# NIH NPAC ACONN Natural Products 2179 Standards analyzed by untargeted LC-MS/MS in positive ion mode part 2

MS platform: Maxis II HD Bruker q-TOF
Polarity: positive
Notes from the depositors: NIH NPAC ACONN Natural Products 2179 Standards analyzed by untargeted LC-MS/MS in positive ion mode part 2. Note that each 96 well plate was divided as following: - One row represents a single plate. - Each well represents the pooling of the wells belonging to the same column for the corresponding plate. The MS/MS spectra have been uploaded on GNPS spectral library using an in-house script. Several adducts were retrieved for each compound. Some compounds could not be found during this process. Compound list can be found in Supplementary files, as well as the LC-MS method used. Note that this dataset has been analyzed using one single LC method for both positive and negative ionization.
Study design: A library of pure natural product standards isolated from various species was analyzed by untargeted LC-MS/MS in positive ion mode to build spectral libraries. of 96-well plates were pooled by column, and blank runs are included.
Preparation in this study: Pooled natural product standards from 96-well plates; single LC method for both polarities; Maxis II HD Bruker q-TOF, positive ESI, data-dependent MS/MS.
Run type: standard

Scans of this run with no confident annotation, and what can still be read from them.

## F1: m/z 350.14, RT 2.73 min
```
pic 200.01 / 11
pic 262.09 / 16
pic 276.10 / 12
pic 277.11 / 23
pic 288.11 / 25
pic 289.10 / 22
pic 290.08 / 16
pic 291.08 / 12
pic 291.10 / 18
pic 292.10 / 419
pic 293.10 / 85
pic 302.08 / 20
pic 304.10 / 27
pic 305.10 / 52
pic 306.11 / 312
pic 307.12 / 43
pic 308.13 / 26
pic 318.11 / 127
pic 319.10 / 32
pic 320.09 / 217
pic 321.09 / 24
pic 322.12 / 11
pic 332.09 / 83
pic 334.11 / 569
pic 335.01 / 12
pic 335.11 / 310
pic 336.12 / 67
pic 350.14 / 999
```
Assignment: [M]+ of C21H20NO4; a weak lead is 13-Methylberberine chloride, COc1ccc2c(C)c3[n+](cc2c1OC)CCc1cc2c(cc1-3)OCO2 or something close to it. Class: Protoberberine alkaloids and derivatives. Estimated probability 0.64.
Possible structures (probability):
  13-Methylberberine chloride, COc1ccc2c(C)c3[n+](cc2c1OC)CCc1cc2c(cc1-3)OCO2 as [M]+: 0.47
  COc1cc2c(cc1OC)=C1CC=c3cc4c(cc3=C1N(C)C=2)OCO4 as [M+H]+: 0.08
  COc1ccc2cc3[n+](c(C)c2c1OC)CCc1cc2c(cc1-3)OCO2 as [M]+: 0.04
  COc1ccc2c3c([n+](C)cc2c1OC)-c1cc2c(cc1CC3)OCO2 as [M]+ (in silico): 0.03
  other: 0.38

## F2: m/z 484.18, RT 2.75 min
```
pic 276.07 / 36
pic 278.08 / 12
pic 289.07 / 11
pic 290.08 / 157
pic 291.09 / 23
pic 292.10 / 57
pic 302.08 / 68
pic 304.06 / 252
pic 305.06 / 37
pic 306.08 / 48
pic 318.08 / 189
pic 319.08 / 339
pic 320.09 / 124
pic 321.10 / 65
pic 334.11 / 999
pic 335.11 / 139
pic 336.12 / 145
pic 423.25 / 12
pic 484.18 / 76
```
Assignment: C29H26NO6+; most likely C29H25NO6 as [M+H]+. No structure assigned. Estimated probability 0.71.

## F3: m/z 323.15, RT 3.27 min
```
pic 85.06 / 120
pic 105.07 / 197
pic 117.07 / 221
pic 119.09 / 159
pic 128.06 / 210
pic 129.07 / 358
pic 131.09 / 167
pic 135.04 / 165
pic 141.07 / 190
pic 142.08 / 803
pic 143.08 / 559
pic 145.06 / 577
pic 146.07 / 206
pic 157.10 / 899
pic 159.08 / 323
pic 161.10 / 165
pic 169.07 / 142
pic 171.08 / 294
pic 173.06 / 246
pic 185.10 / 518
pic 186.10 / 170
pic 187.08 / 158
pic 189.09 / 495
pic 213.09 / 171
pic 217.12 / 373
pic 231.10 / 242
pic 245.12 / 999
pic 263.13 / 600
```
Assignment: Best ion formula, uncertain: C17H23O6+. Estimated probability 0.59.

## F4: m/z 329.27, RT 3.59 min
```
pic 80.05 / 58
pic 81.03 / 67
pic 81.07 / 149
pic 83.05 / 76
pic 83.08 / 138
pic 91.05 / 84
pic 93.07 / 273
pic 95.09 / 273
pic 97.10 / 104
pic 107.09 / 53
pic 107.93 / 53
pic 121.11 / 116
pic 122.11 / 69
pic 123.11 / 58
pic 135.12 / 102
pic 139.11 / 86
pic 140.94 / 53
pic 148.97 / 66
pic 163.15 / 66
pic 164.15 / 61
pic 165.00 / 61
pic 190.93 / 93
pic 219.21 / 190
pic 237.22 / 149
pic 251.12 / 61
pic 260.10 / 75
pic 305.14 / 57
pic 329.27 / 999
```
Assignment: A weak lead: MG 16:1, C19H36O4, [M+H]+.

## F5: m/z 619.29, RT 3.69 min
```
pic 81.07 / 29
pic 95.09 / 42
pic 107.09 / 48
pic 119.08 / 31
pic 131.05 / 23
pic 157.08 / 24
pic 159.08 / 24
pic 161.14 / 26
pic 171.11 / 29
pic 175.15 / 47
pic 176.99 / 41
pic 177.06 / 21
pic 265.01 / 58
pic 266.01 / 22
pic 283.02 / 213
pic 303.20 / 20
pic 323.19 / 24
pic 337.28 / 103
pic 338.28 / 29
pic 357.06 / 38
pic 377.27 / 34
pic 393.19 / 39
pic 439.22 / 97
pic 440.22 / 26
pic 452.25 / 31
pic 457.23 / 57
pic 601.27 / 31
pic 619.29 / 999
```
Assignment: C27H49NaO12P+; most likely C27H49O12P as [M+Na]+. No structure assigned. A better scan would help confirm this. Estimated probability 0.79.

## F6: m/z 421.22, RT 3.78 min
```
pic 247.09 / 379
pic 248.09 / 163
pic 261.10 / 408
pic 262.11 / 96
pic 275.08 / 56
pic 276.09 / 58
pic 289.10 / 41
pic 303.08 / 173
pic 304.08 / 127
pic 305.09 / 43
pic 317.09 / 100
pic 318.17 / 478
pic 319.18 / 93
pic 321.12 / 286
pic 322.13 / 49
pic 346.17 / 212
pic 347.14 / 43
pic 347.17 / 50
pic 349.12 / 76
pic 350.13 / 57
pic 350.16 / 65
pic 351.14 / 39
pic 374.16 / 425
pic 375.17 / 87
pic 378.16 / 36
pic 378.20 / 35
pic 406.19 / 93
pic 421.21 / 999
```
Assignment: Reads as metal adduct ion. Estimated probability 0.53.

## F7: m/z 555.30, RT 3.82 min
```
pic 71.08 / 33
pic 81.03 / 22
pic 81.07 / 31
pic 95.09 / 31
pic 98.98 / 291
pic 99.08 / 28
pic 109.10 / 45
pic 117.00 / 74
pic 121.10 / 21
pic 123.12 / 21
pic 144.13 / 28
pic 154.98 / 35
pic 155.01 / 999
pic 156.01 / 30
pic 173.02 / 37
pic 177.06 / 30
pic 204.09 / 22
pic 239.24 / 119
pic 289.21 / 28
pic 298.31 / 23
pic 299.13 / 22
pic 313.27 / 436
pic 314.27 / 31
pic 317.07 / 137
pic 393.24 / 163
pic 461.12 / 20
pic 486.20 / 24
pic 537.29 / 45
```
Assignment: Likely the lipid LPI 16:0 (C25H49O12P, [M+H-H2O]+). Estimated probability 0.71.

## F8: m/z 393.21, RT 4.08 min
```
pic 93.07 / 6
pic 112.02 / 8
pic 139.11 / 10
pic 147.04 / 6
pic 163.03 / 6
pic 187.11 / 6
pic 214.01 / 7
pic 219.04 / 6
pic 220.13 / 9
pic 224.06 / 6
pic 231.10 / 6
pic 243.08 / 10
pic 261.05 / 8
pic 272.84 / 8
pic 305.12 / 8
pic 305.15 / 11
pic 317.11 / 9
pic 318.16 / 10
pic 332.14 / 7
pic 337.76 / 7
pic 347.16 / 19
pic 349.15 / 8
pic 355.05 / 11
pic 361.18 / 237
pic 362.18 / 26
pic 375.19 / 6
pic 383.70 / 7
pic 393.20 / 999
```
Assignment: Best ion formula, uncertain: C23H30NaO4+. This ion alone may not settle the call. Estimated probability 0.68.

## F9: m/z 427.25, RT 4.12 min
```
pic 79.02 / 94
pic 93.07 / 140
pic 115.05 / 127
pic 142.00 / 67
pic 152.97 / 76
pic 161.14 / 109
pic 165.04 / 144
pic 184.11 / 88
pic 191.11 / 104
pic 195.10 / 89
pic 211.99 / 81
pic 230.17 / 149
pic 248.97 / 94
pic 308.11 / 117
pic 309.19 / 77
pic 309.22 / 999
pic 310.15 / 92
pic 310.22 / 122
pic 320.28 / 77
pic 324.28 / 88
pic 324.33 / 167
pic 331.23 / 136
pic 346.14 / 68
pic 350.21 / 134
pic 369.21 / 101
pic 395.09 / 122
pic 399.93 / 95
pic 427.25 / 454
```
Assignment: Best ion formula, uncertain: C24H36NaO5+. A better scan would help confirm this. Estimated probability 0.84.
Possible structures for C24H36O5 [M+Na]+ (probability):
  lovastatin, CCC(C)C(=O)OC1CC(C)C=C2C=CC(C)C(CCC3CC(O)CC(=O)O3)C21: 0.19
  CCCCC(=O)OC1CC(C)C=C2C=CC(C)C(CCC3CC(O)CC(=O)O3)C21: 0.07
  CC(C)CC(=O)OC1CC(C)C=C2C=CC(C)C(CCC3CC(O)CC(=O)O3)C21: 0.06
  CC1C=C2C=CC(C)C(CCC3CC(O)CC(=O)O3)C2C(OC(=O)C(C)(C)C)C1: 0.06
  other: 0.62

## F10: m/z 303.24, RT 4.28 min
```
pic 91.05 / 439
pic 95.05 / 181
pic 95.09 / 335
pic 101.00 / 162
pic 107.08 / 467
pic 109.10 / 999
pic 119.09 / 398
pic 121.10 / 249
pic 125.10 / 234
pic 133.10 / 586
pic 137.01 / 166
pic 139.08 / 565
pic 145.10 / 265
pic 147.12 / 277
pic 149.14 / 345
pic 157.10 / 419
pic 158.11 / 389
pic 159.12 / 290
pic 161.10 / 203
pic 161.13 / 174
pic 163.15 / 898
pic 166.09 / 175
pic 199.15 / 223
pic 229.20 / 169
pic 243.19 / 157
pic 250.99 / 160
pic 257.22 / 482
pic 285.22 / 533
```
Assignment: Best ion formula, uncertain: C20H31O2+. Estimated probability 0.68.

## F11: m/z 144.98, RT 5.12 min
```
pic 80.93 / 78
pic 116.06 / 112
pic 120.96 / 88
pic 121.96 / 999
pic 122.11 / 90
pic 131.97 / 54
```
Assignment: Best ion formula, uncertain: C5H2N2NaS+. A better scan would help confirm this.

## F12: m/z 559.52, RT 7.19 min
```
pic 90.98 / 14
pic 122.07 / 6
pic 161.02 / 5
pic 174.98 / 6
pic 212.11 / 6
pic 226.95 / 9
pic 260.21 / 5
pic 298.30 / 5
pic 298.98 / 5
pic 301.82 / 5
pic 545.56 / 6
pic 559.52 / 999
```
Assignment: Composition C34H68N2NaO2+; not identified further. This ion alone may not settle the call.

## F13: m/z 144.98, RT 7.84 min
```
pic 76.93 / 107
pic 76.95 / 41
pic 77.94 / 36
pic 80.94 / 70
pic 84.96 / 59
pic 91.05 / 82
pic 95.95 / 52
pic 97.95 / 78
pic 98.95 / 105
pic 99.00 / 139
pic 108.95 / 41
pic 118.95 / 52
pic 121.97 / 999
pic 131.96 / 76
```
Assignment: Likely chromium adduct ion: CrC2H7NO3+. A better scan would help confirm this. Estimated probability 0.77.
